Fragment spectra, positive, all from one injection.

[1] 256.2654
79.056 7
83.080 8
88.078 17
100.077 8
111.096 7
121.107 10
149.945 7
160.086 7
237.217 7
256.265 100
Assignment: Ion formula C16H34NO+; adduct and structure open. This scan alone may not settle the call. Retention time: 4.0 min.

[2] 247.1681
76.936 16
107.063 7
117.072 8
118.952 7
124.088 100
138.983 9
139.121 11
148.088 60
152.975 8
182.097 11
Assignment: Ion formula C12H19N6+; adduct and structure open. This scan alone may not settle the call. Retention time: 6.3 min.
Fragment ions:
- 148.088: C8H10N3+
- 139.121: C8H15N2+
- 124.088: C6H10N3+

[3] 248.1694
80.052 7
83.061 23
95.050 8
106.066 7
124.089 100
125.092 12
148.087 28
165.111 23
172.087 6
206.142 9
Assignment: Ion formula probably C12H19N6+. What was isolated is the M+1 isotope of that ion. Retention time: 6.1 min.

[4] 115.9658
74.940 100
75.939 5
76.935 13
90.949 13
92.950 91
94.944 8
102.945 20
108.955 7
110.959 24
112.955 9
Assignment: Likely inorganic or metal-containing ion. Retention time: 6.4 min.

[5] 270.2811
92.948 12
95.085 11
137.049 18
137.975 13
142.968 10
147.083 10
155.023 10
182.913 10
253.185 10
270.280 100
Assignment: Ion formula probably C17H36NO+. This scan alone may not settle the call. Retention time: 4.3 min.

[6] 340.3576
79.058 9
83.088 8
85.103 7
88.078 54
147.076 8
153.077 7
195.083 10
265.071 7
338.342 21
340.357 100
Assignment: Ion formula C22H46NO+; adduct and structure open. This scan alone may not settle the call. Retention time: 4.7 min.

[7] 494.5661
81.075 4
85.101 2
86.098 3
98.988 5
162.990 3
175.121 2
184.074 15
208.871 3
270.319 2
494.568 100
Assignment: Fragments with one fitting formula: 85.101 C6H13+. Retention time: 4.6 min.

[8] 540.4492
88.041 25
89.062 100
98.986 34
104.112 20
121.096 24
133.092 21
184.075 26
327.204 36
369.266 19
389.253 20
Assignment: Ion formula probably C28H62NO8+. This scan alone may not settle the call. Much of the strong signal is not assigned to this ion. Retention time: 4.1 min.

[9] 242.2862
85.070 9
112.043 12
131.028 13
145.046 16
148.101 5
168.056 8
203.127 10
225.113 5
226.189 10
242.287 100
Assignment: Ion formula probably C16H36N+. This scan alone may not settle the call. Retention time: 5.0 min.

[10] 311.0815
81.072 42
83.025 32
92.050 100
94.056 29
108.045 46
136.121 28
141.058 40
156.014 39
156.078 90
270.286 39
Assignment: [M+H]+ of C12H14N4O4S; best candidate, uncertain: Sulfadimethoxine, COc1cc(NS(=O)(=O)c2ccc(N)cc2)nc(OC)n1. Class: Benzene and substituted derivatives. Retention time: 4.5 min.
Possible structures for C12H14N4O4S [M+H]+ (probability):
- Sulfadimethoxine, COc1cc(NS(=O)(=O)c2ccc(N)cc2)nc(OC)n1: 56%
- Sulfadoxine, COc1ncnc(NS(=O)(=O)c2ccc(N)cc2)c1OC: 15%
- sulphamoprine, COc1cc(OC)nc(NS(=O)(=O)c2ccc(N)cc2)n1: 6%
- something else: 23%
Fragment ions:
- 108.045: C6H6NO+
- 92.050: C6H6N+
- 83.025: C3H3N2O+

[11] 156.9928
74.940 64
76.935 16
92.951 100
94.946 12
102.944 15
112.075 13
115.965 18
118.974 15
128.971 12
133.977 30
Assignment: Likely inorganic or metal-containing ion. Retention time: 6.3 min.

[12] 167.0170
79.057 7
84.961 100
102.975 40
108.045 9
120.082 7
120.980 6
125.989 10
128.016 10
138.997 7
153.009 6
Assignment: Likely inorganic or metal-containing ion. Retention time: 6.6 min.

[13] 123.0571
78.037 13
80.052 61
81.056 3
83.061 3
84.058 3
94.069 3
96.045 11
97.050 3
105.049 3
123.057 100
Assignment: Mass differences fit HCN to 96.045, HNCO to 80.052, CH3NO to 78.037. Retention time: 5.7 min.

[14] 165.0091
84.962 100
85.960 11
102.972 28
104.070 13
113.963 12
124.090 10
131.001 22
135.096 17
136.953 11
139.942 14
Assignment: Ion formula probably C5H6N2NaOS+. Much of the strong signal is not assigned to this ion. Retention time: 6.6 min.

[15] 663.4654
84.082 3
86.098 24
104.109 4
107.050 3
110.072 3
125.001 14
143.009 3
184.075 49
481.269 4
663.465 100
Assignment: Fragments with one fitting formula: 86.098 C5H12N+, 84.082 C5H10N+. Retention time: 3.9 min.

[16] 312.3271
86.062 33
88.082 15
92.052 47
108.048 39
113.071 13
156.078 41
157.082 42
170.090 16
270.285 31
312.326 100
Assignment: Ion formula probably C20H42NO+. This scan alone may not settle the call. Much of the strong signal is not assigned to this ion. Retention time: 4.5 min.

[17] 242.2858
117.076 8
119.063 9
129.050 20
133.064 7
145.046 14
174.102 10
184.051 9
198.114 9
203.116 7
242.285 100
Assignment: Ion formula probably C16H36N+. This scan alone may not settle the call. Retention time: 6.1 min.

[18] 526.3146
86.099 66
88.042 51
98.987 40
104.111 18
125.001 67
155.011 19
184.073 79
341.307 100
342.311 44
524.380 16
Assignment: Likely the lipid LPS 18:0 (C24H48NO9P, [M+H]+). Retention time: 4.2 min.
Fragment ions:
- 341.307: C21H41O3+
- 184.073: C5H15NO4P+
- 155.011: C3H8O5P+
- 125.001: C2H6O4P+

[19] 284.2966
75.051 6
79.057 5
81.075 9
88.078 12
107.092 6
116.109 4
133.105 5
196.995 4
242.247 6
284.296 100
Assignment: Ion formula C18H38NO+; adduct and structure open. This scan alone may not settle the call. Retention time: 4.3 min.

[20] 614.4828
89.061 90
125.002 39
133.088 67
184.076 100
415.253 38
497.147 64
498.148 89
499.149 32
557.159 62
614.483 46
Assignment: Fragments with one fitting formula: 89.061 C4H9O2+. Retention time: 3.9 min.

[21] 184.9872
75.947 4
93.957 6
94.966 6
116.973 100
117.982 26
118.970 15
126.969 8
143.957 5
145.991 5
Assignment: Likely inorganic or metal-containing ion. Retention time: 6.2 min.

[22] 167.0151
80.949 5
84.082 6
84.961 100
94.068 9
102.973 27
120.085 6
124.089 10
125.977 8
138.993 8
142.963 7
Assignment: Likely inorganic or metal-containing ion. This scan alone may not settle the call. Retention time: 6.6 min.

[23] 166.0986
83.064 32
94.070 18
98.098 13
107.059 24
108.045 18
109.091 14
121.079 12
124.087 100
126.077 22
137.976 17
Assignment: Ion formula probably C8H12N3O+. This scan alone may not settle the call. Much of the strong signal is not assigned to this ion. Retention time: 5.9 min.

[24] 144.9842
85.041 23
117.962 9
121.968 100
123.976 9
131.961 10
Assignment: Ion formula probably C5H2N2NaS+. This scan alone may not settle the call. Much of the strong signal is not assigned to this ion. Retention time: 5.7 min.

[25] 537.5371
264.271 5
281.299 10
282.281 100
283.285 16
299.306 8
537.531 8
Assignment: Tentatively N-[2-(hexadecanoylamino)ethyl]hexadecanamide, CCCCCCCCCCCCCCCC(=O)NCCNC(=O)CCCCCCCCCCCCCCC or a related isomer (C34H68N2O2, [M+H]+). Retention time: 5.4 min.
Possible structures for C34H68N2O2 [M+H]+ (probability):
- N-[2-(hexadecanoylamino)ethyl]hexadecanamide, CCCCCCCCCCCCCCCC(=O)NCCNC(=O)CCCCCCCCCCCCCCC: 67%
- something else: 33%
Fragment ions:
- 537.531: precursor
- 299.306: C18H39N2O+
- 282.281: C18H36NO+
- 264.271: C18H34N+

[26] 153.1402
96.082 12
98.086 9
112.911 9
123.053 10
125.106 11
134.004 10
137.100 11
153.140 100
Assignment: Ion formula probably C9H17N2+. Retention time: 4.7 min.

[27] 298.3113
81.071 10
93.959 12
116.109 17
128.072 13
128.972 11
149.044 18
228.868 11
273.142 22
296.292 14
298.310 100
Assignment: Ion formula probably C19H40NO+. Retention time: 4.4 min.

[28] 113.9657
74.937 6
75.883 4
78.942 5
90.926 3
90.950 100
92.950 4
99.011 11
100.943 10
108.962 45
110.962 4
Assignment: Probably not a sample metabolite as such: iron adduct ion, FeC2H4NO+. Retention time: 6.5 min.

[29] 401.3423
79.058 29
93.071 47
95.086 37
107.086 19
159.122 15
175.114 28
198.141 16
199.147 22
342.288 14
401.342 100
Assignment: Ion formula C27H45O2+; adduct and structure open. Retention time: 4.4 min.

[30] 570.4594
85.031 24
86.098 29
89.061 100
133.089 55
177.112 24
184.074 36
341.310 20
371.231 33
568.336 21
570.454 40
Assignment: Fragments with one fitting formula: 89.061 C4H9O2+, 86.098 C5H12N+. Retention time: 3.9 min.

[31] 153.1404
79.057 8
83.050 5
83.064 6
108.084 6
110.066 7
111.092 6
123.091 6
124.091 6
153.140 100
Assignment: Ion formula probably C9H17N2+. This scan alone may not settle the call. Retention time: 6.0 min.

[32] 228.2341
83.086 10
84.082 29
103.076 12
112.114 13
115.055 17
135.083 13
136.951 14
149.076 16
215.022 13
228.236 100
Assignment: Fragments with one fitting formula: 84.082 C5H10N+, 83.086 C6H11+. Retention time: 4.1 min.

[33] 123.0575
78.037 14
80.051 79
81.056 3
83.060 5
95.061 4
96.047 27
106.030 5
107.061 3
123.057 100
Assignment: Mass differences fit HCN to 96.047, HNCO to 80.051, CH3NO to 78.037. Fragments with one fitting formula: 95.061 C5H7N2+, 80.051 C5H6N+. Retention time: 4.9 min.

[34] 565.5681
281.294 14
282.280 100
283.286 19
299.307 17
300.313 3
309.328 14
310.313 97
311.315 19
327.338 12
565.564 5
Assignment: [M+H]+ of C36H72N2O2; probably N-[2-(hexadecanoylamino)ethyl]octadecanamide, CCCCCCCCCCCCCCCCCC(=O)NCCNC(=O)CCCCCCCCCCCCCCC or a near isomer. Retention time: 5.7 min.
Possible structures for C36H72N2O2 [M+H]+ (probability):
- N-[2-(hexadecanoylamino)ethyl]octadecanamide, CCCCCCCCCCCCCCCCCC(=O)NCCNC(=O)CCCCCCCCCCCCCCC: 72%
- something else: 28%
Fragment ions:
- 565.564: precursor
- 327.338: C20H43N2O+
- 310.313: C20H40NO+
- 309.328: C20H41N2+
- 299.307: C18H39N2O+
- 282.280: C18H36NO+
- 281.294: C18H37N2+

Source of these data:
Organism or sample type: Mus musculus
MS platform: maXis
Preparation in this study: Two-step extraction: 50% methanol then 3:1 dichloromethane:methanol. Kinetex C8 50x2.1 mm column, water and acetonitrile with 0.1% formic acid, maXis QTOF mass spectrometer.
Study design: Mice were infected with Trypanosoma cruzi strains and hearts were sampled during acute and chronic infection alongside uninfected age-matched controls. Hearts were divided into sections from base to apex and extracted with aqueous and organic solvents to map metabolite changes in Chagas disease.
Sample metadata: health: acute Trypanosoma cruzi infection (Chagas disease); material: heart tissue
Study: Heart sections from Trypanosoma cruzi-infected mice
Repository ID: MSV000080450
